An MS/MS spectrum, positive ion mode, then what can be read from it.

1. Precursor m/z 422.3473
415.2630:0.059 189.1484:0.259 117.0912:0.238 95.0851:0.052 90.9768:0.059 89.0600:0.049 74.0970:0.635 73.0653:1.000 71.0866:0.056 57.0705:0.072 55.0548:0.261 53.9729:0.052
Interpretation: Best ion formula, uncertain: C22H48NO6+. It comes off at 480 s.
Possible structures for C22H48NO6 [M]+ (probability): CC[N+](C)(C)CCCCOCC(C)(COC)COCC(C)(CO)COCCOC 0.17; other 0.83
Fragment ions: m/z 189.1484 C10H21O3+; m/z 117.0912 C6H13O2+; m/z 95.0851 C7H11+; m/z 74.0970 C4H12N+; m/z 73.0653 C4H9O+; m/z 71.0866 C5H11+; m/z 57.0705 C4H9+; m/z 55.0548 C4H7+

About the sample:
Source given for the study: environmental samples
Acquired on: Q Exactive HF
Preparation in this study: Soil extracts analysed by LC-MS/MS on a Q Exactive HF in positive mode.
Material: forest soil
Method: positive mode LC-MS/MS, Q Exactive HF
Setting: forest
Project: Tuebingen Forest Soil Meta-Metabolome
Accession: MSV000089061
